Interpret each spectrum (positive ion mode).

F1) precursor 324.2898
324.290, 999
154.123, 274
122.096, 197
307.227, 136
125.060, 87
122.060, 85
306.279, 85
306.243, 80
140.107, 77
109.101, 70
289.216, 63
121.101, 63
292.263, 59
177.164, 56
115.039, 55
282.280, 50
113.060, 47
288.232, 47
Ion C20H38NO2+, likely [M+H]+ of C20H37NO2; structure open. Estimated probability 0.78. It comes off at 353 s.
Fragment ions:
324.290 precursor
306.279 C20H36NO+ loss of H2O
292.263 C19H34NO+ loss of CH4O
282.280 C18H36NO+ loss of C2H2O
177.164 C13H21+
154.123 C9H16NO+
140.107 C8H14NO+
125.060 C7H9O2+
122.096 C8H12N+
122.060 C7H8NO+
121.101 C9H13+
113.060 C6H9O2+
109.101 C8H13+

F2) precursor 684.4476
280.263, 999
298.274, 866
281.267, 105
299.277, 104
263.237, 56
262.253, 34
Tentative formulas, best first: C35H67NNaO8S+ (90% of fragment height). It comes off at 353 s.

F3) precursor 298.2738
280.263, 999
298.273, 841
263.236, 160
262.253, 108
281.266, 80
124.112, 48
Tentatively the lipid SPB 18:2;O2 (C18H35NO2, [M+H]+). Estimated probability 0.62. It comes off at 359 s.
Fragment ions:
298.273 precursor
280.263 C18H34NO+ loss of H2O
263.236 C18H31O+ loss of H2O + NH3
262.253 C18H32N+ loss of 2 H2O
124.112 C8H14N+

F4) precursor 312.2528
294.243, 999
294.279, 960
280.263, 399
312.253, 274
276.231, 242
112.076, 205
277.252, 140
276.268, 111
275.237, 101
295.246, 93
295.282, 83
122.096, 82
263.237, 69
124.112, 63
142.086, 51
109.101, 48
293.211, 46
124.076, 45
Ion C18H34NO3+, likely [M+H]+ of C18H33NO3; structure open. It comes off at 361 s.

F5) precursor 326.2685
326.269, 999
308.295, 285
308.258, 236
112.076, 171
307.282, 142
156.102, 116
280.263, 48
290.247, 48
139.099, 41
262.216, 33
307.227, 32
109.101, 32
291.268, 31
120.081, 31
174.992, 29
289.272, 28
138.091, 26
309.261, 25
Ion C19H36NO3+, likely [M+H]+ of C19H35NO3; structure open. Estimated probability 0.84. It comes off at 367 s.
Fragment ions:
326.269 precursor
308.258 C19H34NO2+ loss of H2O
290.247 C19H32NO+ loss of 2 H2O
280.263 C18H34NO+ loss of CH2O2
262.216 C17H28NO+ loss of C2H8O2
156.102 C8H14NO2+
138.091 C8H12NO+
120.081 C8H10N+
112.076 C6H10NO+
109.101 C8H13+

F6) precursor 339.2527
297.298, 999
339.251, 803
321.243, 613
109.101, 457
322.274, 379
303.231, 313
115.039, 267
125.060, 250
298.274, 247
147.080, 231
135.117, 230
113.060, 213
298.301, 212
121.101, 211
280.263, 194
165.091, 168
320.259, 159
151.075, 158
Ion formula C20H35O4+; adduct and structure open. Estimated probability 0.97. It comes off at 368 s.
Fragment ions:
339.251 precursor
321.243 C20H33O3+ loss of H2O
303.231 C20H31O2+ loss of 2 H2O
165.091 C10H13O2+
151.075 C9H11O2+
147.080 C10H11O+
135.117 C10H15+
125.060 C7H9O2+
121.101 C9H13+
115.039 C5H7O3+
113.060 C6H9O2+
109.101 C8H13+

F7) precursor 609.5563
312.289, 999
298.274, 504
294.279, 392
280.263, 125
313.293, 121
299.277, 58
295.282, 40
Tentative formulas, best first: C37H73N2O4+ (75% of fragment height). If C37H73N2O4+: peaks explained: 312.289 C19H38NO2+, 298.274 C18H36NO2+, 294.279 C19H36NO+, 280.263 C18H34NO+. It comes off at 371 s.

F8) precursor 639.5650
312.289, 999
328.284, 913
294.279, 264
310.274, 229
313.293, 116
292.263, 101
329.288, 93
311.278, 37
Tentative formulas, best first: C38H75N2O5+ (79% of fragment height). It comes off at 374 s.

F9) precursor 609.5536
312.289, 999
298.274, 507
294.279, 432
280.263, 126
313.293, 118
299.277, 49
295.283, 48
Tentative formulas, best first: C37H73N2O4+ (78% of fragment height). It comes off at 375 s.

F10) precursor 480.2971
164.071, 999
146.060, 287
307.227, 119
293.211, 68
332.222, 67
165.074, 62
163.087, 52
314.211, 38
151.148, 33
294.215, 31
Ion C26H42NO7+, likely [M+H]+ of C26H41NO7; structure open. Estimated probability 0.85. It comes off at 380 s.
Fragment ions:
332.222 C20H30NO3+
307.227 C19H31O3+
293.211 C18H29O3+
164.071 C9H10NO2+
146.060 C9H8NO+

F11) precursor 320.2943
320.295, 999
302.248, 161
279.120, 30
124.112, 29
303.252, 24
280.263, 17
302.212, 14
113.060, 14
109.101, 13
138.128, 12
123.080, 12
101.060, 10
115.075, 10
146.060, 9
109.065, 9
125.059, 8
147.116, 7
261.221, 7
Small ions: 138.128 C9H16N+, 124.112 C8H14N+, 109.101 C8H13+. It comes off at 383 s.

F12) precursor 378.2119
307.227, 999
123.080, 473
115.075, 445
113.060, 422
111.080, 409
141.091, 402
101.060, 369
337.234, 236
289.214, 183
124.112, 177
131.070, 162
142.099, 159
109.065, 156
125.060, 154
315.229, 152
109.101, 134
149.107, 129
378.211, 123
Ion formula probably C17H32NO8+. Estimated probability 0.58. It comes off at 383 s.
Fragment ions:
378.211 precursor
141.091 C8H13O2+
131.070 C6H11O3+
125.060 C7H9O2+
123.080 C8H11O+
115.075 C6H11O2+
113.060 C6H9O2+
111.080 C7H11O+
109.101 C8H13+
109.065 C7H9O+
101.060 C5H9O2+

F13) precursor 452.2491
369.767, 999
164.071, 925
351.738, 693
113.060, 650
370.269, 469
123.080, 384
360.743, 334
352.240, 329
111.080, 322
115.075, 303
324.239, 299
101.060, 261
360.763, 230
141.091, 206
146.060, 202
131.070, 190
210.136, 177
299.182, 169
Small ions: 115.075 C6H11O2+. It comes off at 385 s.

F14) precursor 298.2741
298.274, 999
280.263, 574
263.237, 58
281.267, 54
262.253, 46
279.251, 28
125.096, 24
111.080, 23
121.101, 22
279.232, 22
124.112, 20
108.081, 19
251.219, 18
Tentatively the lipid SPB 18:2;O2 (C18H35NO2, [M+H]+). Estimated probability 0.60. It comes off at 387 s.
Fragment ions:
298.274 precursor
280.263 C18H34NO+ loss of H2O
263.237 C18H31O+ loss of H2O + NH3
262.253 C18H32N+ loss of 2 H2O
125.096 C8H13O+
111.080 C7H11O+

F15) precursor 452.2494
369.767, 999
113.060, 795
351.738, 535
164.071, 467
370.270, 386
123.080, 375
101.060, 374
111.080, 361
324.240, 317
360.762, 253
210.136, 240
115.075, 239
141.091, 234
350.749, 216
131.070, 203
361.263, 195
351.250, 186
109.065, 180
Ion formula probably C20H38NO10+. Another ion of the same compound would help confirm this. Estimated probability 0.77. It comes off at 391 s.
Fragment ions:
324.240 C15H34NO6+
164.071 C9H10NO2+
141.091 C8H13O2+
131.070 C6H11O3+
123.080 C8H11O+
115.075 C6H11O2+
113.060 C6H9O2+
111.080 C7H11O+
109.065 C7H9O+
101.060 C5H9O2+

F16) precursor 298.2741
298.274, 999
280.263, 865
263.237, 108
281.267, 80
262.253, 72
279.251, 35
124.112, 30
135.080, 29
Tentatively the lipid SPB 18:2;O2 (C18H35NO2, [M+H]+). Estimated probability 0.60. It comes off at 393 s.
Fragment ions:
298.274 precursor
280.263 C18H34NO+ loss of H2O
263.237 C18H31O+ loss of H2O + NH3
262.253 C18H32N+ loss of 2 H2O

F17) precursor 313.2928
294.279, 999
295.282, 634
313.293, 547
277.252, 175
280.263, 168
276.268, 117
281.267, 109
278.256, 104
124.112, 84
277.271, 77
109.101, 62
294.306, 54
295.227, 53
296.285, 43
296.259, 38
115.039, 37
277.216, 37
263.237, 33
Losses from the precursor: H2O to 295.282, CH4O to 281.267, H2O + NH3 to 278.256. Small ions: 109.101 C8H13+. It comes off at 393 s.

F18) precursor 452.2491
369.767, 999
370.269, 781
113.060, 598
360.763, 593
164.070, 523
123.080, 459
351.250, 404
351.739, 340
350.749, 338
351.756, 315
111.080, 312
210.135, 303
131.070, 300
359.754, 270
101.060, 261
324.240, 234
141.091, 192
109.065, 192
Ion formula probably C20H38NO10+. Another ion of the same compound would help confirm this. Some main peaks are unassigned, so the spectrum may be mixed. It comes off at 396 s.

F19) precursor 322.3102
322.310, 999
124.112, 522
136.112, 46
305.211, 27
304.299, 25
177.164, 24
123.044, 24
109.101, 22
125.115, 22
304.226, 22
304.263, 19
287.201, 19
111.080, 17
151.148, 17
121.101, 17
Ion formula probably C21H40NO+. Estimated probability 0.87. It comes off at 405 s.
Structure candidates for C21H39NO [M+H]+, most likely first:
1-(8-methyl-8-azabicyclo[3.2.1]octan-3-yl)tridecan-1-one, CCCCCCCCCCCCC(=O)C1CC2CCC(C1)N2C (0.39)
something else (0.61)
Fragment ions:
322.310 precursor
304.299 C21H38N+ loss of H2O
177.164 C13H21+
136.112 C9H14N+
124.112 C8H14N+
109.101 C8H13+

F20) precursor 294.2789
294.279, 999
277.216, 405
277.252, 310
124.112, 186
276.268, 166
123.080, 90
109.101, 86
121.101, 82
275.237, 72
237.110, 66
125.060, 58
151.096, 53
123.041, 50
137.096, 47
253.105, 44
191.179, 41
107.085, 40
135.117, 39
Ion formula C19H36NO+; adduct and structure open. May be an in-source fragment. Estimated probability 0.98. It comes off at 415 s.
Fragment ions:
294.279 precursor
277.252 C19H33O+ loss of NH3
276.268 C19H34N+ loss of H2O
191.179 C14H23+
137.096 C9H13O+
135.117 C10H15+
124.112 C8H14N+
123.080 C8H11O+
121.101 C9H13+
109.101 C8H13+
107.085 C8H11+

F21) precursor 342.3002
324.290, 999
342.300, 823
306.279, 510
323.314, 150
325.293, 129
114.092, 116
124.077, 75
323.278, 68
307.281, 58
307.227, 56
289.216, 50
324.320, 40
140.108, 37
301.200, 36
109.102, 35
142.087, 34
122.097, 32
Tentative formulas, best first: C20H40NO3+ (41% of fragment height). If right, neutral C20H39NO3, [M+H]+. If C20H40NO3+: assigned ions: 324.290 C20H38NO2+, 306.279 C20H36NO+, 124.077 C7H10NO+, 114.092 C6H12NO+. Losses from the precursor: H2O to 324.290, 2 H2O to 306.279. It comes off at 416 s.

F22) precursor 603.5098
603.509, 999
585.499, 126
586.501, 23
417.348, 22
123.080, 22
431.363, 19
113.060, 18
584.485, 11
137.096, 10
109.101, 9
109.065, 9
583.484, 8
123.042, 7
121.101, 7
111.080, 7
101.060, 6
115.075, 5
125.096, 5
Tentative formulas, best first: C37H67N2O4+ (84% of fragment height); C40H68NaO2+ (88% of fragment height); C35H72O5P+ (84% of fragment height). If right, neutral C37H66N2O4, [M+H]+. If C37H67N2O4+: assigned ions: 585.499 C37H65N2O3+, 431.363 C27H47N2O2+, 417.348 C26H45N2O2+, 137.096 C9H13O+, 125.096 C8H13O+, 123.080 C8H11O+, 121.101 C9H13+, 115.075 C6H11O2+, 113.060 C6H9O2+, 111.080 C7H11O+, 109.101 C8H13+, 109.065 C7H9O+, 101.060 C5H9O2+. Losses from the precursor: H2O to 585.499. It comes off at 439 s.

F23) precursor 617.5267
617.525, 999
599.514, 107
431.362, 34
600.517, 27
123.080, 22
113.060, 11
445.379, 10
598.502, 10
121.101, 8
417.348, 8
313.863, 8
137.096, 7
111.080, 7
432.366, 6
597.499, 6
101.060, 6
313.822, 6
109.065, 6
Tentative formulas, best first: C38H69N2O4+ (67% of fragment height). Losses from the precursor: H2O to 599.514. Small ions: 121.101 C9H13+, 101.060 C5H9O2+. It comes off at 446 s.

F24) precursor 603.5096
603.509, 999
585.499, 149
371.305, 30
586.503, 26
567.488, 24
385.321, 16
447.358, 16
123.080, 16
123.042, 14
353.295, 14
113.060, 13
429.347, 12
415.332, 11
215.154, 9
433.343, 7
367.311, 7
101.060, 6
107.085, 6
Losses from the precursor: H2O to 585.499, 2 H2O to 567.488. It comes off at 460 s.

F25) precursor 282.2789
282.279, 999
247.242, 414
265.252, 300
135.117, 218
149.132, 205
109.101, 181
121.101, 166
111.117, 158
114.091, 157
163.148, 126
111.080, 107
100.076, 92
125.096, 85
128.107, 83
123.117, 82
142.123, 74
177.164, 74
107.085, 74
Tentatively the lipid FA 18:1 amide (C18H35NO, [M+H]+). Estimated probability 0.52. It comes off at 493 s.
Fragment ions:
282.279 precursor
265.252 C18H33O+ loss of NH3
247.242 C18H31+ loss of H2O + NH3
149.132 C11H17+
142.123 C8H16NO+
135.117 C10H15+
128.107 C7H14NO+
125.096 C8H13O+
123.117 C9H15+
121.101 C9H13+
114.091 C6H12NO+
111.117 C8H15+
111.080 C7H11O+
109.101 C8H13+
107.085 C8H11+
100.076 C5H10NO+

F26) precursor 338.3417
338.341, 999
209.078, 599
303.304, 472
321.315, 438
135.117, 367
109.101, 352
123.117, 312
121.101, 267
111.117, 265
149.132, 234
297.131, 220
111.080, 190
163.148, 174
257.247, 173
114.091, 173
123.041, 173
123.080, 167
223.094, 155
Tentatively the lipid FA 22:1 amide (C22H43NO, [M+H]+). Estimated probability 0.58. It comes off at 495 s.
Fragment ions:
338.341 precursor
321.315 C22H41O+ loss of NH3
303.304 C22H39+ loss of H2O + NH3
163.148 C12H19+
149.132 C11H17+
135.117 C10H15+
123.117 C9H15+
123.080 C8H11O+
121.101 C9H13+
114.091 C6H12NO+
111.117 C8H15+
111.080 C7H11O+
109.101 C8H13+

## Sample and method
Species: Streptomyces sp.
Acquired on: Q Exactive
Preparation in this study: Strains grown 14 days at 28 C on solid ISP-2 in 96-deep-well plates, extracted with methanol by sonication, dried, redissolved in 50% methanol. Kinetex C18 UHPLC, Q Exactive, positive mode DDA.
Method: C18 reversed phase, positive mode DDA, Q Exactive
Time: 14 days
Extract: methanol
Medium: ISP-2 agar
Material: culture extract
Data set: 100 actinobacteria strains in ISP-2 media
